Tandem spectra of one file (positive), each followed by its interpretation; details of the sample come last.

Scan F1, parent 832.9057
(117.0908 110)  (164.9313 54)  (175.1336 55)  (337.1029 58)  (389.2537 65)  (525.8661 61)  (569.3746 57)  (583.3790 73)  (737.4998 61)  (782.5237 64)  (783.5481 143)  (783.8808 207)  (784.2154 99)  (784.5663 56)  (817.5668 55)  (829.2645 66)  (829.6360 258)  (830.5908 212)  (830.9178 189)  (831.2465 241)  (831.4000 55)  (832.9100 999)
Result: By mass alone: 117.0908 C6H13O2+. RT = 10.0 min

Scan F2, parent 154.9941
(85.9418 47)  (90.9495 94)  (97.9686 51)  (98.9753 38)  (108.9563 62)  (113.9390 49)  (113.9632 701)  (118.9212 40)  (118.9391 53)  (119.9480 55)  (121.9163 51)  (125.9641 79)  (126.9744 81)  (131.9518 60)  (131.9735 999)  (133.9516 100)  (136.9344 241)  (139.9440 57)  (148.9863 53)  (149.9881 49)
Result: Likely inorganic or metal-containing ion. Confidence 0.65. RT = 11.2 min

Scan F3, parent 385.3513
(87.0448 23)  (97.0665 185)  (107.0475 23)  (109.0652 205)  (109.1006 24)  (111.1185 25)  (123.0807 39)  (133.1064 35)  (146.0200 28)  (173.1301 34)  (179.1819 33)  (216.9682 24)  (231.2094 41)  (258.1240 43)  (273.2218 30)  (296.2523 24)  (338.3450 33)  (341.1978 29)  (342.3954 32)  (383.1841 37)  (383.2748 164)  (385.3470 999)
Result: By mass alone: 123.0807 C8H11O+, 109.1006 C8H13+, 109.0652 C7H9O+, 87.0448 C4H7O2+. RT = 9.4 min

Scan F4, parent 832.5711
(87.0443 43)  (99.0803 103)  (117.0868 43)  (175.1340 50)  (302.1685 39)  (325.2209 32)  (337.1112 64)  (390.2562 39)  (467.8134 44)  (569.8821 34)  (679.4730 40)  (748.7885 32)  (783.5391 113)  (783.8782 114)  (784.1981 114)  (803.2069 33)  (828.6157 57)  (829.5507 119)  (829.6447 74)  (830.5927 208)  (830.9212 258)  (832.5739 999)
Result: By mass alone: 99.0803 C6H11O+, 87.0443 C4H7O2+. RT = 10.1 min

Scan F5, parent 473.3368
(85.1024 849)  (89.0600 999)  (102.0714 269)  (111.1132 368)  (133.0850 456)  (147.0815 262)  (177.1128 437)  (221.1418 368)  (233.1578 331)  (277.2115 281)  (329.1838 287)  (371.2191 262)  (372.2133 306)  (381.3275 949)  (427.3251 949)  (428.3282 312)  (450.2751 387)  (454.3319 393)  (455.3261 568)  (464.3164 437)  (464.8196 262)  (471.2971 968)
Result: Mass differences fit H2O to 455.3261. By mass alone: 89.0600 C4H9O2+. Possible markers: 89.0600 (polyethylene glycol unit). RT = 6.3 min

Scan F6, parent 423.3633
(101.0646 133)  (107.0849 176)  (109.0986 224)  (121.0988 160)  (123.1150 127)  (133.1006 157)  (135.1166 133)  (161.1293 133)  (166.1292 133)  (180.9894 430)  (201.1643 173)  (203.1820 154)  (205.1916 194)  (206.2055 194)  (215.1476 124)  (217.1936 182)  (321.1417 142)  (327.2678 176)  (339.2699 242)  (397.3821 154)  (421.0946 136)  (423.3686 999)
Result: By mass alone: 135.1166 C10H15+, 133.1006 C10H13+, 107.0849 C8H11+. RT = 9.3 min

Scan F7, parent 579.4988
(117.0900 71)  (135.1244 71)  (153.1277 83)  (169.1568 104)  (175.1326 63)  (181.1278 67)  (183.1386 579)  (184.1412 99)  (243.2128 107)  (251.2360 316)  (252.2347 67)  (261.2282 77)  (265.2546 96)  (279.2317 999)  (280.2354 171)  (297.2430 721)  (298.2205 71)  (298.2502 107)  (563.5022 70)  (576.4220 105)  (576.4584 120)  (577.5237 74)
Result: Best ion formula, uncertain: C36H67O5+. Confidence 0.84. RT = 9.3 min.
Peaks: m/z 297.2430 C18H33O3+; m/z 279.2317 C18H31O2+; m/z 251.2360 C17H31O+; m/z 183.1386 C11H19O2+; m/z 175.1326 C9H19O3+; m/z 153.1277 C10H17O+

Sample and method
Organism or sample type: Homo sapiens
Instrument: maXis
Material: feces
Dataset: Danone fermentation study
